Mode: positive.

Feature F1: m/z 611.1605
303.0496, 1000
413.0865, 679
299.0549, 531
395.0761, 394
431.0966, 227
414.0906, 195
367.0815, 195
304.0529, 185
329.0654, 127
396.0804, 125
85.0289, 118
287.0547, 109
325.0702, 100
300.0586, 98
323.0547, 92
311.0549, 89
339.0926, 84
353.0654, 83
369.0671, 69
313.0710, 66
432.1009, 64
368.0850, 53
Ion formula C27H31O16+; adduct and structure open. RT = 142 s

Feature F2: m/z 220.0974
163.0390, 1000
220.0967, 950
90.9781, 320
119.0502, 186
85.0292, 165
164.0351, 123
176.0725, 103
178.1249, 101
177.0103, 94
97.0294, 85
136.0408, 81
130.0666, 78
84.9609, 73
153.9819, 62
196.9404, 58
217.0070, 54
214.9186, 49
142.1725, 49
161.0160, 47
Ion formula probably C12H14NO3+. May be an in-source fragment. RT = 53 s.
Assigned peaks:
  85.0292 C4H5O2+
  97.0294 C5H5O2+
  119.0502 C8H7O+
  163.0390 C9H7O3+
  164.0351 C8H6NO3+
  220.0967 C12H14NO3+ precursor

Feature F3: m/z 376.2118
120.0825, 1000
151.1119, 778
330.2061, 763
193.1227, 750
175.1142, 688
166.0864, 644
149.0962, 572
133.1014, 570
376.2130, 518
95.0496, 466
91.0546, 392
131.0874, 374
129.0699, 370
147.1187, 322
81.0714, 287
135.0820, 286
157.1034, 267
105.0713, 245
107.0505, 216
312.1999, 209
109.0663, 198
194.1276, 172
C21H30NO5+; most likely C21H29NO5 as [M+H]+. No structure assigned. RT = 200 s.
Assigned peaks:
  91.0546 C7H7+
  95.0496 C6H7O+
  129.0699 C10H9+
  133.1014 C10H13+
  149.0962 C10H13O+
  151.1119 C10H15O+
  166.0864 C9H12NO2+
  193.1227 C12H17O2+
  330.2061 C20H28NO3+
  376.2130 C21H30NO5+ precursor

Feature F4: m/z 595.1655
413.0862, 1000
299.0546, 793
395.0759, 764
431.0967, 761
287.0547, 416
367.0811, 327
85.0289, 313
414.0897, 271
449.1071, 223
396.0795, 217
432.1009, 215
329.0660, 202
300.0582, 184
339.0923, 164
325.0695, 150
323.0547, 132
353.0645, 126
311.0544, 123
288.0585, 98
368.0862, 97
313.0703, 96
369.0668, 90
Ion formula C27H31O15+; adduct and structure open. RT = 198 s

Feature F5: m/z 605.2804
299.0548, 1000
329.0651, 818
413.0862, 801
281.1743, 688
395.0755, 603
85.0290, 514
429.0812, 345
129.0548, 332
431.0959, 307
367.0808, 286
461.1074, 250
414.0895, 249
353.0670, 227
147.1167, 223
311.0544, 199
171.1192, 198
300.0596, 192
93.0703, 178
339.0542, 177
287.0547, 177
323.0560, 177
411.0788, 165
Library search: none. No formula scored well. Mass differences fit C12H20O10 to 281.1743. By mass alone: 147.1167 C11H15+, 129.0548 C6H9O3+, 93.0703 C7H9+, 85.0290 C4H5O2+. RT = 190 s

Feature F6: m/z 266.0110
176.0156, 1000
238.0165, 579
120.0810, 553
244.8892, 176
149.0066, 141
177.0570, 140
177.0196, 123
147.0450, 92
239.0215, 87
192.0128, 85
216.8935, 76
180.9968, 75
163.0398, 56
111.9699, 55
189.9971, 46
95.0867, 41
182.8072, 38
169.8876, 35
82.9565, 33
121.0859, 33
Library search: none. No formula scored well. Mass differences fit CO to 238.0165. RT = 36 s

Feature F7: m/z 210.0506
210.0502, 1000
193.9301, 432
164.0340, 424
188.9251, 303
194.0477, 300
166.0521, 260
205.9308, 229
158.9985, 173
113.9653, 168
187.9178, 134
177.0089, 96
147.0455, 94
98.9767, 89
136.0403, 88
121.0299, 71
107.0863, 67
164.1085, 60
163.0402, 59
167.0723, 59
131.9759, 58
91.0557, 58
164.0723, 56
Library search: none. No formula scored well. RT = 37 s

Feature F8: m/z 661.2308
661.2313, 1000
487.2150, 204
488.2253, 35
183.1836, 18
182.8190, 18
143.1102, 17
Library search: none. Ranked ion formulas (unconfirmed): C27H42NaO17+ 0.47. RT = 131 s

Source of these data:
Sample origin: Zea mays
Acquired on: Q-Exactive
Study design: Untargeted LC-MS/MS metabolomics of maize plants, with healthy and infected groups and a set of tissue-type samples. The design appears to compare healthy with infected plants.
Health: healthy
Method: Q-Exactive LC-MS/MS
Dataset: 3D-Maize I
Tags: Maize, Metabolomics, LC-MS/MS
